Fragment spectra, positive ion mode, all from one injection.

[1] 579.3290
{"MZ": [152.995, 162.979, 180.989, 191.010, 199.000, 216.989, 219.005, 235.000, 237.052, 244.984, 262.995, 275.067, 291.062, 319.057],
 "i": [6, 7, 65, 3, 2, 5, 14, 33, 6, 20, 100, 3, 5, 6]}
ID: No annotation. Retention time: 6.7 min.

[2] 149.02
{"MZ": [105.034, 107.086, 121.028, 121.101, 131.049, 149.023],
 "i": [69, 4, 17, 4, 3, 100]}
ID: Unassigned. Retention time: 6.7 min.

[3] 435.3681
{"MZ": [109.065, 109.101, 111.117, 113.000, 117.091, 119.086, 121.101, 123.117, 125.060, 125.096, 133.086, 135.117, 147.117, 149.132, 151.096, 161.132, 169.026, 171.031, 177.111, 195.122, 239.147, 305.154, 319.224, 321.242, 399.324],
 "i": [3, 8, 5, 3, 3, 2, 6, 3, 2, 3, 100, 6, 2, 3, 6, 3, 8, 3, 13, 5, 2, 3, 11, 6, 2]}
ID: By mass alone: 135.117 C10H15+, 111.117 C8H15+, 109.101 C8H13+. Retention time: 6.6 min.

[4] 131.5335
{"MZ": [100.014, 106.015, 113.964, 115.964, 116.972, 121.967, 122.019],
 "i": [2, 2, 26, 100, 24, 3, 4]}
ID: Likely inorganic or metal-containing ion. (p = 0.80). Retention time: 6.7 min.

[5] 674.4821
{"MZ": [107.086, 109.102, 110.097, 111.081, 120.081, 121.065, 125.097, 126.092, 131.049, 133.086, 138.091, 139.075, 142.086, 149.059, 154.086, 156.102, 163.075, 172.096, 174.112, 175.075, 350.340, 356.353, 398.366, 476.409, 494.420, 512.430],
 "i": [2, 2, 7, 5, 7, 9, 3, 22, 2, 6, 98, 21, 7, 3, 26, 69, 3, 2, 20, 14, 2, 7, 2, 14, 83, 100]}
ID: By mass alone: 174.112 C8H16NO3+, 156.102 C8H14NO2+, 142.086 C7H12NO2+, 138.091 C8H12NO+, 126.092 C7H12NO+, 121.065 C8H9O+, 120.081 C8H10N+, 111.081 C7H11O+, 110.097 C7H12N+. Retention time: 6.6 min.

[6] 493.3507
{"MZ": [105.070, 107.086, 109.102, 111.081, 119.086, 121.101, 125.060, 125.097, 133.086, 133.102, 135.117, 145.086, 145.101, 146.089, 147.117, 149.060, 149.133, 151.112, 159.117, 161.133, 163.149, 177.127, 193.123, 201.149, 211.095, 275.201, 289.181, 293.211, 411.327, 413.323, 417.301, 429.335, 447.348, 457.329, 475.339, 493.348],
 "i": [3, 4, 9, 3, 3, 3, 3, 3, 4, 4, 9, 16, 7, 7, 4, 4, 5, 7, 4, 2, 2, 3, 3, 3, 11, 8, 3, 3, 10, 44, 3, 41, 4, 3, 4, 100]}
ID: By mass alone: 161.133 C12H17+, 159.117 C12H15+, 151.112 C10H15O+, 149.133 C11H17+, 147.117 C11H15+, 145.101 C11H13+, 145.086 C7H13O3+, 135.117 C10H15+, 125.097 C8H13O+, 125.060 C7H9O2+, 119.086 C9H11+, 111.081 C7H11O+, 109.102 C8H13+, 107.086 C8H11+, 105.070 C8H9+. Retention time: 6.7 min.

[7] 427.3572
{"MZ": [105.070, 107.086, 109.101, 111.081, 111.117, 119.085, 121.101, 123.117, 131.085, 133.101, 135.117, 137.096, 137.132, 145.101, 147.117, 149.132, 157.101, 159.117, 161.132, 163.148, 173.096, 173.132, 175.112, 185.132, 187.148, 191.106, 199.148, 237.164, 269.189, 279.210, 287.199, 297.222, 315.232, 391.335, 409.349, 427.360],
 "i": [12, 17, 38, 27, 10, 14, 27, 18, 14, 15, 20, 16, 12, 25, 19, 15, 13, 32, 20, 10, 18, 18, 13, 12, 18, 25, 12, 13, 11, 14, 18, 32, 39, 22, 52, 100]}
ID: By mass alone: 173.132 C13H17+, 163.148 C12H19+, 161.132 C12H17+, 159.117 C12H15+, 157.101 C12H13+, 149.132 C11H17+, 147.117 C11H15+, 145.101 C11H13+, 137.132 C10H17+, 137.096 C9H13O+, 135.117 C10H15+, 131.085 C10H11+, 123.117 C9H15+, 119.085 C9H11+, 111.117 C8H15+, 111.081 C7H11O+, 109.101 C8H13+, 107.086 C8H11+, 105.070 C8H9+. Retention time: 6.8 min.

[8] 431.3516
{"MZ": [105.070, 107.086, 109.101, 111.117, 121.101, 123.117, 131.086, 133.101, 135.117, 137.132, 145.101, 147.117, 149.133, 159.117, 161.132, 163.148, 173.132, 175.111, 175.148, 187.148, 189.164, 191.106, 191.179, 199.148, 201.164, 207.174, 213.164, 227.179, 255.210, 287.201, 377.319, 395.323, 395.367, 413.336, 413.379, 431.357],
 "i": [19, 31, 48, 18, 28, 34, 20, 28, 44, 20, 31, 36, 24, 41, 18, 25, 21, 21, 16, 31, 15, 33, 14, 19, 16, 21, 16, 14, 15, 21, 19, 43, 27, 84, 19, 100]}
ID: By mass alone: 173.132 C13H17+, 163.148 C12H19+, 161.132 C12H17+, 159.117 C12H15+, 149.133 C11H17+, 147.117 C11H15+, 145.101 C11H13+, 137.132 C10H17+, 135.117 C10H15+, 131.086 C10H11+, 123.117 C9H15+, 111.117 C8H15+, 109.101 C8H13+, 107.086 C8H11+, 105.070 C8H9+. Retention time: 6.7 min.

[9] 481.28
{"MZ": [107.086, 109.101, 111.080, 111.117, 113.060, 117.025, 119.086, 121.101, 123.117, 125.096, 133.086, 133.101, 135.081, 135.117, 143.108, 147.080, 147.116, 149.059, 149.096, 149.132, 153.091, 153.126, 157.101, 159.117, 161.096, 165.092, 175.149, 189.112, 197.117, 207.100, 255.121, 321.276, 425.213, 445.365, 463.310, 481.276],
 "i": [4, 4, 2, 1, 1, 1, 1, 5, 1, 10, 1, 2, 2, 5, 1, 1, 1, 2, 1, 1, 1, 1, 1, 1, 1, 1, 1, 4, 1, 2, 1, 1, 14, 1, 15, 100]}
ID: By mass alone: 159.117 C12H15+, 157.101 C12H13+, 149.132 C11H17+, 149.096 C10H13O+, 147.116 C11H15+, 135.117 C10H15+, 135.081 C9H11O+, 125.096 C8H13O+, 123.117 C9H15+, 119.086 C9H11+, 113.060 C6H9O2+, 111.117 C8H15+, 111.080 C7H11O+, 109.101 C8H13+, 107.086 C8H11+. Retention time: 6.8 min.

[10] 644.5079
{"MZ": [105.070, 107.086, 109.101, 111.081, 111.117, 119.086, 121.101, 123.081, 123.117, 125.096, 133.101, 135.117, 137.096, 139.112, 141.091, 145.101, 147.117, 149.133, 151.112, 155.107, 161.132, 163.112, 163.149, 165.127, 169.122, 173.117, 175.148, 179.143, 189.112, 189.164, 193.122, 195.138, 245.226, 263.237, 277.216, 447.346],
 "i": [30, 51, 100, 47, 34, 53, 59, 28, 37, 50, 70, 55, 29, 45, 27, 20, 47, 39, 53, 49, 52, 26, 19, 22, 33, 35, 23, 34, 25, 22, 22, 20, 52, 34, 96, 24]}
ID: By mass alone: 173.117 C9H17O3+, 169.122 C10H17O2+, 165.127 C11H17O+, 163.149 C12H19+, 163.112 C11H15O+, 161.132 C12H17+, 155.107 C9H15O2+, 151.112 C10H15O+, 149.133 C11H17+, 147.117 C11H15+, 145.101 C11H13+, 141.091 C8H13O2+, 139.112 C9H15O+, 137.096 C9H13O+, 135.117 C10H15+, 125.096 C8H13O+, 123.117 C9H15+, 123.081 C8H11O+, 119.086 C9H11+, 111.117 C8H15+, 111.081 C7H11O+, 109.101 C8H13+, 107.086 C8H11+, 105.070 C8H9+. Retention time: 6.8 min.

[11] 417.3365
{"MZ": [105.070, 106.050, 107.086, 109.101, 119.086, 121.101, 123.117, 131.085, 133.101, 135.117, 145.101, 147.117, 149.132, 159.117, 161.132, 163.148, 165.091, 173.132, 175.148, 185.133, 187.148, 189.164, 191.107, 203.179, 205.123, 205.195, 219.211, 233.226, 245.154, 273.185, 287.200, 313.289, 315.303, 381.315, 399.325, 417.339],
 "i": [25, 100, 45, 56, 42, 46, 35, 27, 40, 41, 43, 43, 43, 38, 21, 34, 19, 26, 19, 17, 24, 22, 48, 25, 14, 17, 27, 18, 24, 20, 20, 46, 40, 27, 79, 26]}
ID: By mass alone: 173.132 C13H17+, 163.148 C12H19+, 161.132 C12H17+, 159.117 C12H15+, 149.132 C11H17+, 147.117 C11H15+, 145.101 C11H13+, 135.117 C10H15+, 131.085 C10H11+, 123.117 C9H15+, 119.086 C9H11+, 109.101 C8H13+, 107.086 C8H11+, 106.050 C3H8NO3+, 105.070 C8H9+. Retention time: 6.7 min.

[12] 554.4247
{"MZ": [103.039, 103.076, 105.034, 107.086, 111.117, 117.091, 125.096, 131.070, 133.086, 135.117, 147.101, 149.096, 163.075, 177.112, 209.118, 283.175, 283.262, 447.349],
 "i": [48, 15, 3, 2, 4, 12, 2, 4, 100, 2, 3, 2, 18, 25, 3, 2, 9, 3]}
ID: By mass alone: 117.091 C6H13O2+, 103.076 C5H11O2+, 103.039 C4H7O3+. Retention time: 6.6 min.

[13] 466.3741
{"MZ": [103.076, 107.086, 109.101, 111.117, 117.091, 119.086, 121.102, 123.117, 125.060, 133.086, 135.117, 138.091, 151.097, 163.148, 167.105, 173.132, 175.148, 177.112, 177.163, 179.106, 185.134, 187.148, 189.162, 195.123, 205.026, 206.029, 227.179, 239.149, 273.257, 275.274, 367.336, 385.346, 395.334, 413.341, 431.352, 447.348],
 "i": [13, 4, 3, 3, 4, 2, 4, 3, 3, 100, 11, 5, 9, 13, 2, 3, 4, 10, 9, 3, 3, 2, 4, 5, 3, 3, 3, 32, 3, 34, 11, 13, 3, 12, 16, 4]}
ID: By mass alone: 163.148 C12H19+, 135.117 C10H15+, 103.076 C5H11O2+. Retention time: 6.7 min.

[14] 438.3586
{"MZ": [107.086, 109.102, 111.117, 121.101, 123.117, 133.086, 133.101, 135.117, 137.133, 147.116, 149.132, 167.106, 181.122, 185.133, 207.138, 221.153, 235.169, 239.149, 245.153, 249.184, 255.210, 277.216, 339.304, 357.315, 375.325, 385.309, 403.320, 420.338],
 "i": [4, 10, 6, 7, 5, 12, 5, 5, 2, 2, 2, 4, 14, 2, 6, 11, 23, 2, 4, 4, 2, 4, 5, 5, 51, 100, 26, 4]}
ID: By mass alone: 135.117 C10H15+, 123.117 C9H15+, 111.117 C8H15+, 109.102 C8H13+. Retention time: 6.8 min.

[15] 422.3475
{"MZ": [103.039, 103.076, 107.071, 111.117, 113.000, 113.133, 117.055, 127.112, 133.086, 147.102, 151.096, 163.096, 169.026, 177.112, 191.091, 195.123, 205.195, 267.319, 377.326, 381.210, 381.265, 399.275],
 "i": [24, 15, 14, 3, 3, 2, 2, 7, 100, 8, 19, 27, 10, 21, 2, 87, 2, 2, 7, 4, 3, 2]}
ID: By mass alone: 147.102 C7H15O3+, 127.112 C8H15O+, 107.071 C4H11O3+, 103.076 C5H11O2+, 103.039 C4H7O3+. Retention time: 6.6 min.

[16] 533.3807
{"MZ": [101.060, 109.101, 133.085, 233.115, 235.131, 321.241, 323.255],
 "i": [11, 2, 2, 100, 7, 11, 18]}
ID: By mass alone: 101.060 C5H9O2+. Retention time: 6.7 min.

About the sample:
Listed for the study as a whole: Homo sapiens, Felis catus
Acquired on: qExactive
Extract: 70% methanol swab extract
Method: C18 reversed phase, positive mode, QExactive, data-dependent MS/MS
Title: Fermentation Festival Samples GNPS
